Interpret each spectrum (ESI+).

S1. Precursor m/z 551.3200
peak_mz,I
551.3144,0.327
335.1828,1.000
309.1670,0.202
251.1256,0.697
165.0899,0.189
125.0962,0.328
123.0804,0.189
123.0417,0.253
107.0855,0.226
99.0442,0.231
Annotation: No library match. Formula: undetermined. Small ions: 107.0855 C8H11+. Observed at 3.3 min.

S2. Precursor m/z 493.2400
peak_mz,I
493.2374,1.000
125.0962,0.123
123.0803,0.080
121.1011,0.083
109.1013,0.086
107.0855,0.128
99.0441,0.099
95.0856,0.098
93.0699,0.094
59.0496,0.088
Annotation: Likely formula C24H38O9 ([M+Na]+, ion C24H38NaO9+). This scan alone may not settle the call. (p = 0.75). Observed at 3.3 min.
Assigned peaks: 59.0496 = C3H7O+; 93.0699 = C7H9+; 95.0856 = C7H11+; 99.0441 = C5H7O2+; 107.0855 = C8H11+; 109.1013 = C8H13+; 493.2374 = precursor

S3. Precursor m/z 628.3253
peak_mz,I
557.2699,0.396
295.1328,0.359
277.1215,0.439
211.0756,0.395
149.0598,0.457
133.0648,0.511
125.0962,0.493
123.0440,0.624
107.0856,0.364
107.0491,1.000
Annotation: Likely formula C38H42O7 ([M+NH4]+, ion C38H46NO7+). This scan alone may not settle the call. (p = 0.83). Observed at 3.3 min.
Assigned peaks: 107.0491 = C7H7O+; 107.0856 = C8H11+; 123.0440 = C7H7O2+; 133.0648 = C9H9O+; 149.0598 = C9H9O2+; 211.0756 = C14H11O2+; 277.1215 = C19H17O2+; 295.1328 = C19H19O3+; 557.2699 = C38H37O4+ (H9NO3 lost)

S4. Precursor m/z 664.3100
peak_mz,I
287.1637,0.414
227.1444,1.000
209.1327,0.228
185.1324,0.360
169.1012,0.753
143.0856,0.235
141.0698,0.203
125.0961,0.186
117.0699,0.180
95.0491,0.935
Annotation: Tentative composition C37H46NO10+. This scan alone may not settle the call. (p = 0.58). Observed at 3.3 min.
Assigned peaks: 95.0491 = C6H7O+; 117.0699 = C9H9+; 141.0698 = C11H9+; 143.0856 = C11H11+; 169.1012 = C13H13+; 185.1324 = C14H17+; 209.1327 = C16H17+; 227.1444 = C16H19O+; 287.1637 = C18H23O3+

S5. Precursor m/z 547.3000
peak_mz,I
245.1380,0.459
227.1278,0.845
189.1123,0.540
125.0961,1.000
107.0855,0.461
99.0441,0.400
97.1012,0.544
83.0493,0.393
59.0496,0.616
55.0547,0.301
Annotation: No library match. Formula: undetermined. Small ions: 107.0855 C8H11+, 97.1012 C7H13+, 59.0496 C3H7O+, 55.0547 C4H7+. Observed at 3.3 min.

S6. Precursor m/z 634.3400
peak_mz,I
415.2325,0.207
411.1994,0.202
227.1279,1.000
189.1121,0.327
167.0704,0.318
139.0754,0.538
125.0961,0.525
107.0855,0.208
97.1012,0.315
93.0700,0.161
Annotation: Tentative composition C30H52NO13+. (p = 0.69). Observed at 3.3 min.
Assigned peaks: 93.0700 = C7H9+; 97.1012 = C7H13+; 107.0855 = C8H11+; 139.0754 = C8H11O2+; 167.0704 = C9H11O3+; 189.1121 = C9H17O4+; 227.1279 = C12H19O4+; 411.1994 = C21H31O8+; 415.2325 = C21H35O8+

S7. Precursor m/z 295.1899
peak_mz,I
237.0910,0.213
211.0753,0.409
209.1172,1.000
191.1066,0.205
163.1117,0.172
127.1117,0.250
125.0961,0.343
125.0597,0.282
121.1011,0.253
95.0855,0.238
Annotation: Likely formula C17H26O4 ([M+H]+, ion C17H27O4+). (p = 0.74). Observed at 3.3 min.
Assigned peaks: 95.0855 = C7H11+; 125.0597 = C7H9O2+; 127.1117 = C8H15O+; 163.1117 = C11H15O+; 191.1066 = C12H15O2+; 209.1172 = C12H17O3+ (C5H10O lost)

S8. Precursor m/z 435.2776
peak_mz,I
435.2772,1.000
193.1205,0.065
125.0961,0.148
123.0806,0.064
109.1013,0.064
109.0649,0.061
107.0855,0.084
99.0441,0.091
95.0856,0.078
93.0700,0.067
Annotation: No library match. Formula: undetermined. Small ions: 109.1013 C8H13+, 107.0855 C8H11+, 95.0856 C7H11+, 93.0700 C7H9+. Observed at 3.3 min.

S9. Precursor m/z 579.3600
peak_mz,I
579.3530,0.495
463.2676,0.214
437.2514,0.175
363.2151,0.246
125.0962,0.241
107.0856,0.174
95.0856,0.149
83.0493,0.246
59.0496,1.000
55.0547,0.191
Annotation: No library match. Formula: undetermined. Small ions: 107.0856 C8H11+, 95.0856 C7H11+, 59.0496 C3H7O+, 55.0547 C4H7+. Observed at 3.4 min.

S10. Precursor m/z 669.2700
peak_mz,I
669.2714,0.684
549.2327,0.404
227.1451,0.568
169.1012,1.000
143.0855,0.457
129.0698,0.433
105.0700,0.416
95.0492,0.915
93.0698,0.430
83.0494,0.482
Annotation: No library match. Formula: undetermined. Small ions: 169.1012 C13H13+, 143.0855 C11H11+, 129.0698 C10H9+, 105.0700 C8H9+, 93.0698 C7H9+. Observed at 3.4 min.

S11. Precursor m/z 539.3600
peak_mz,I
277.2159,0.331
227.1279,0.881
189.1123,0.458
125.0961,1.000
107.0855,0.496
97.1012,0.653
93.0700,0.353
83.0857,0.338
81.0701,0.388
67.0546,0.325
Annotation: Tentative composition C30H51O8+. (p = 0.88). Observed at 3.4 min.
Assigned peaks: 67.0546 = C5H7+; 81.0701 = C6H9+; 83.0857 = C6H11+; 93.0700 = C7H9+; 97.1012 = C7H13+; 107.0855 = C8H11+; 189.1123 = C9H17O4+; 227.1279 = C12H19O4+; 277.2159 = C18H29O2+

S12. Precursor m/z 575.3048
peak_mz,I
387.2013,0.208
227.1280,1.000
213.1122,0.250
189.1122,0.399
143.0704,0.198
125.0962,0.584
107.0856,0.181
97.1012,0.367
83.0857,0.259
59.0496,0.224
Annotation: Tentative composition C28H47O12+. Observed at 3.4 min.
Assigned peaks: 59.0496 = C3H7O+; 83.0857 = C6H11+; 97.1012 = C7H13+; 107.0856 = C8H11+; 143.0704 = C7H11O3+; 189.1122 = C9H17O4+; 213.1122 = C11H17O4+; 227.1280 = C12H19O4+; 387.2013 = C19H31O8+

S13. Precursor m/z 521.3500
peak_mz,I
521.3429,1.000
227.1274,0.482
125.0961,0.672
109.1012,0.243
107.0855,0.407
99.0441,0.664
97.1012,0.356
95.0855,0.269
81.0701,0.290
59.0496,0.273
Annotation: Tentative composition C30H49O7+. This ion alone may not settle the call. (p = 0.69). Observed at 3.4 min.
Assigned peaks: 59.0496 = C3H7O+; 81.0701 = C6H9+; 95.0855 = C7H11+; 97.1012 = C7H13+; 99.0441 = C5H7O2+; 107.0855 = C8H11+; 109.1012 = C8H13+; 227.1274 = C12H19O4+; 521.3429 = precursor

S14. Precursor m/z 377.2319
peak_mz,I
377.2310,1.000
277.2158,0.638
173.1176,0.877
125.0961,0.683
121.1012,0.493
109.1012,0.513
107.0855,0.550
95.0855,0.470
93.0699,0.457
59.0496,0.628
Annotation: Likely formula C20H34O5 ([M+Na]+, ion C20H34NaO5+). This scan alone may not settle the call. (p = 0.72). Observed at 3.4 min.
Assigned peaks: 59.0496 = C3H7O+; 93.0699 = C7H9+; 95.0855 = C7H11+; 107.0855 = C8H11+; 109.1012 = C8H13+; 173.1176 = C9H17O3+; 377.2310 = precursor

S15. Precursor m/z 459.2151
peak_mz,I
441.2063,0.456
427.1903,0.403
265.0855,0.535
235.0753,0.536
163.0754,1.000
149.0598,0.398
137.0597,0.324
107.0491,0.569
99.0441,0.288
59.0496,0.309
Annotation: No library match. Tentative formulas, best first: C29H31O5+ (score 0.72, explains 100%); C21H35N2O7S+ (score 0.08, explains 100%). If C29H31O5+: peaks explained: 441.2063 C29H29O4+, 427.1903 C28H27O4+, 265.0855 C17H13O3+, 235.0753 C16H11O2+, 163.0754 C10H11O2+, 149.0598 C9H9O2+, 137.0597 C8H9O2+, 107.0491 C7H7O+, 99.0441 C5H7O2+, 59.0496 C3H7O+. Mass differences fit H2O to 441.2063, CH4O to 427.1903. Observed at 3.4 min.

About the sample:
Organism: Homo sapiens
Mass spectrometer: Q Exactive
Study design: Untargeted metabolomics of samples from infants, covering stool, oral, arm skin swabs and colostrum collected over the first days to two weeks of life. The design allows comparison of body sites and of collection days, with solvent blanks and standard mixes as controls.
Run details: material: oral cavity swab; extract: ethanol-water (9:1); time: day 8; method: C18 reverse phase, positive ESI, Q Exactive
MassIVE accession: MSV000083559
